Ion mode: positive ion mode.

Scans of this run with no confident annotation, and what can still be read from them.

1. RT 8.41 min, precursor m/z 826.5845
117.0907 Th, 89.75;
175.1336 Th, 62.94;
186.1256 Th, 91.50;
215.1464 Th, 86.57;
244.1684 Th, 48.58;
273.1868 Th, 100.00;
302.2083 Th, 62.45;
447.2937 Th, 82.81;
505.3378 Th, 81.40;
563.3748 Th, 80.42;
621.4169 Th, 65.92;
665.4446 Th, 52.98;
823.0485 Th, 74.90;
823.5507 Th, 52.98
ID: Low-mass fragments fit 117.0907 C6H13O2+.

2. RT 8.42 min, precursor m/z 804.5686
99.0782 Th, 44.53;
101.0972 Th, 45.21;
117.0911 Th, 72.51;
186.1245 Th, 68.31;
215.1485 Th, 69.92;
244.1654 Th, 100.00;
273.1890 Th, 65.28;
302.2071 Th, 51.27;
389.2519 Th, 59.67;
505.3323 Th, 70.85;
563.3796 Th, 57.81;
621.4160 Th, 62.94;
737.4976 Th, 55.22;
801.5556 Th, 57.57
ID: Low-mass fragments fit 117.0911 C6H13O2+.

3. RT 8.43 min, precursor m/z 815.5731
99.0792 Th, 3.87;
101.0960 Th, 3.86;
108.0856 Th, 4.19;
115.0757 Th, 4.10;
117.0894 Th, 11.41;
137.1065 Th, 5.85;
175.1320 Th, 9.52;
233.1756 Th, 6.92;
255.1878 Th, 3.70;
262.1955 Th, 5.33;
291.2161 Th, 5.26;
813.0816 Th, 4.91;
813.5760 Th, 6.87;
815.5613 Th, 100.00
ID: Low-mass fragments fit 137.1065 C8H13N2+, 115.0757 C6H11O2+, 101.0960 C6H13O+.

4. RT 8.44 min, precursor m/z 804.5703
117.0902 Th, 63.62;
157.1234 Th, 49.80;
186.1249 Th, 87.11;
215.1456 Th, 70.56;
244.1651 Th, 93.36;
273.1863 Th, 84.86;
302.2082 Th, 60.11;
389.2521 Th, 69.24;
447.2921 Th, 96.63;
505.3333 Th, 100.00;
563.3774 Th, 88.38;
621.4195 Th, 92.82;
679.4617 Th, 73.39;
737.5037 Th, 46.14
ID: No confident match or formula.

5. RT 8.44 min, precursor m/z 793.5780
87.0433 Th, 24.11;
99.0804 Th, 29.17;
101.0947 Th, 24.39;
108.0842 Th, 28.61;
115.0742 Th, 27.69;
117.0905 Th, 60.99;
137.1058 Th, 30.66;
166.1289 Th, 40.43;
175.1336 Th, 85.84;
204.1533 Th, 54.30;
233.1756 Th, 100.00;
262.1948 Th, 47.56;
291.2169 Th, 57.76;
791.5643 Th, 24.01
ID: Low-mass fragments fit 117.0905 C6H13O2+, 99.0804 C6H11O+, 87.0433 C4H7O2+.

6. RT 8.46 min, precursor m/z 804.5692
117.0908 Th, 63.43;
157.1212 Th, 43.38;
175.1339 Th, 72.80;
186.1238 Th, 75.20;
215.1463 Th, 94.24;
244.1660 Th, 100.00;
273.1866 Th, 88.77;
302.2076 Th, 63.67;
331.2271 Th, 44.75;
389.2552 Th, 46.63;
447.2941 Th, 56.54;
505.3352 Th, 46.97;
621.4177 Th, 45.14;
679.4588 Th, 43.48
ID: Low-mass fragments fit 117.0908 C6H13O2+.

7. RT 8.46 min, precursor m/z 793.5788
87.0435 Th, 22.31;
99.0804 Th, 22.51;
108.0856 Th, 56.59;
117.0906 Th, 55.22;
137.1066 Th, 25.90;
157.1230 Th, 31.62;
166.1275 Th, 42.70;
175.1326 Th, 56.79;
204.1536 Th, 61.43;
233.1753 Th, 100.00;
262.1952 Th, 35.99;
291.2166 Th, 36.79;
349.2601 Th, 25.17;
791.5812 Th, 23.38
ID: Low-mass fragments fit 137.1066 C8H13N2+, 117.0906 C6H13O2+, 99.0804 C6H11O+, 87.0435 C4H7O2+.

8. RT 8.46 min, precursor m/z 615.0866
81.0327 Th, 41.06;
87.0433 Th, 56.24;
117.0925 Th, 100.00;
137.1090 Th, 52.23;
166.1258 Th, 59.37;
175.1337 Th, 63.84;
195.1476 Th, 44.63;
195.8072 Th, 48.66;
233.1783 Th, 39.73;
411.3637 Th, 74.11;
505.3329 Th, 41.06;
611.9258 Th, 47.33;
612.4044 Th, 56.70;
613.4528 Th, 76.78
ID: Low-mass fragments fit 87.0433 C4H7O2+.
